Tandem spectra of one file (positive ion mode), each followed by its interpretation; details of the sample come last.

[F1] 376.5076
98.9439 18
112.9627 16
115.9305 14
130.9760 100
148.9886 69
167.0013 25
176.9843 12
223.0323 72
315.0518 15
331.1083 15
Reads as inorganic or metal-containing ion. A better scan would help confirm this. Estimated probability 0.78. It comes off at 571 s.

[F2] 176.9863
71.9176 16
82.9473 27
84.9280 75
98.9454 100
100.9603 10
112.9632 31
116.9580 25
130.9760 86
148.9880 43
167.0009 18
Reads as inorganic or metal-containing ion. Estimated probability 0.80. It comes off at 572 s.

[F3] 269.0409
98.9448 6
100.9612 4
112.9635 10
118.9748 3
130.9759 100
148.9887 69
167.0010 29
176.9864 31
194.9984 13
Reads as inorganic or metal-containing ion. Estimated probability 0.80. It comes off at 573 s.

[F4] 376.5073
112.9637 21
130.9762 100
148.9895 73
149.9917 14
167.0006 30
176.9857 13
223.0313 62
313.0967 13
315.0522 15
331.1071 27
Reads as inorganic or metal-containing ion. A better scan would help confirm this. Estimated probability 0.78. It comes off at 573 s.

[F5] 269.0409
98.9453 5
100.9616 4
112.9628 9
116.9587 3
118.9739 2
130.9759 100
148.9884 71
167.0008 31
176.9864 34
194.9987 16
Reads as inorganic or metal-containing ion. Estimated probability 0.80. It comes off at 574 s.

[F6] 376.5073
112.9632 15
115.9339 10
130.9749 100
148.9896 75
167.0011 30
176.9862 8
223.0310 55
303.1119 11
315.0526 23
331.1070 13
Reads as inorganic or metal-containing ion. A better scan would help confirm this. Estimated probability 0.78. It comes off at 574 s.

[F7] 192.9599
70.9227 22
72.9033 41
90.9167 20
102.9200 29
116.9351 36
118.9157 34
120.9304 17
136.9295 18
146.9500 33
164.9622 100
Reads as inorganic or metal-containing ion. Estimated probability 0.80. It comes off at 576 s.

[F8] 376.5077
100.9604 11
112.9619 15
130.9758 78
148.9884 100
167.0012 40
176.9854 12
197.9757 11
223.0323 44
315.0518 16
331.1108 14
Reads as inorganic or metal-containing ion. A better scan would help confirm this. Estimated probability 0.78. It comes off at 576 s.

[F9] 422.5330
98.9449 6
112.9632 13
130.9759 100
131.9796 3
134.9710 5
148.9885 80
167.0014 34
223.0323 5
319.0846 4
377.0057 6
Reads as inorganic or metal-containing ion. Estimated probability 0.80. It comes off at 576 s.

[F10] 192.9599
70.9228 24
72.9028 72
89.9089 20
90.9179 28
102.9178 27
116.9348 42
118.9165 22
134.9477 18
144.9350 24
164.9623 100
Reads as inorganic or metal-containing ion. Estimated probability 0.80. It comes off at 577 s.

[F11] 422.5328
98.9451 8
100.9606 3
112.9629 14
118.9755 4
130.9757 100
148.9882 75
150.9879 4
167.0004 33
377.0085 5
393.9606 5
Reads as inorganic or metal-containing ion. Estimated probability 0.80. It comes off at 578 s.

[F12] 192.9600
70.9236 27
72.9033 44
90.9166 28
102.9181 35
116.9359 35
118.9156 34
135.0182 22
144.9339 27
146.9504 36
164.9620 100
Reads as inorganic or metal-containing ion. Estimated probability 0.80. It comes off at 579 s.

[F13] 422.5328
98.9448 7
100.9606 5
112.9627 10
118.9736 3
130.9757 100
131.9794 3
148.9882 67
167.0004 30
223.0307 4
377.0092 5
Reads as inorganic or metal-containing ion. Estimated probability 0.80. It comes off at 579 s.

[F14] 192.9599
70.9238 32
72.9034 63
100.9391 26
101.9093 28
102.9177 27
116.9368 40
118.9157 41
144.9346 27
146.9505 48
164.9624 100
Reads as inorganic or metal-containing ion. Estimated probability 0.80. It comes off at 580 s.

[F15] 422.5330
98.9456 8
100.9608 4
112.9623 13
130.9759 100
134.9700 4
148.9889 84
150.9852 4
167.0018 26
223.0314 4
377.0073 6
Reads as inorganic or metal-containing ion. Estimated probability 0.80. It comes off at 582 s.

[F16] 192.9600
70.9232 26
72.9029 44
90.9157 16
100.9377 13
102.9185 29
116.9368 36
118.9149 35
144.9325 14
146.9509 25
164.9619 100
Reads as inorganic or metal-containing ion. Estimated probability 0.80. It comes off at 582 s.

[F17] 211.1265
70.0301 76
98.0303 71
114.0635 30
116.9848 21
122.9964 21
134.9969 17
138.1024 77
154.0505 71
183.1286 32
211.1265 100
No confident match or formula. It comes off at 584 s.

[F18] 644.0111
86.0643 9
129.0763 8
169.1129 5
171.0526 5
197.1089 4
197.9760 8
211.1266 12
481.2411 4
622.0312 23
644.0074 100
Reads as inorganic or metal-containing ion. A better scan would help confirm this. Estimated probability 0.78. It comes off at 585 s.

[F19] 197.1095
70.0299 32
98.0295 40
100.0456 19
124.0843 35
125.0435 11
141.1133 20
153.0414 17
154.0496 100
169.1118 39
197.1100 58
Reads as inorganic or metal-containing ion. A better scan would help confirm this. Estimated probability 0.78. It comes off at 586 s.

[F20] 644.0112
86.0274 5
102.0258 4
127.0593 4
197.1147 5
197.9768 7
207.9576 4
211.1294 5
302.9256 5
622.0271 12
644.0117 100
Reads as inorganic or metal-containing ion. A better scan would help confirm this. Estimated probability 0.78. It comes off at 587 s.

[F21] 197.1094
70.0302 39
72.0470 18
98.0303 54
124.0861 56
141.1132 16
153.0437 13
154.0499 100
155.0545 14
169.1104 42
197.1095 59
Reads as inorganic or metal-containing ion. A better scan would help confirm this. Estimated probability 0.78. It comes off at 587 s.

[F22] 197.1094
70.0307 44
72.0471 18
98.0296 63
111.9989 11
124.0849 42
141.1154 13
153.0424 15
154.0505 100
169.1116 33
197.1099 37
Reads as inorganic or metal-containing ion. A better scan would help confirm this. Estimated probability 0.78. It comes off at 592 s.

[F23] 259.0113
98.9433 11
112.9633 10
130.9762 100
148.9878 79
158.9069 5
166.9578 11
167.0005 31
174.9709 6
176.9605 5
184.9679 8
Reads as inorganic or metal-containing ion. A better scan would help confirm this. Estimated probability 0.77. It comes off at 594 s.

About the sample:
MS platform: impact HD
Sample: run type: pooled QC
Study: Human Skin Microbiome Isolates
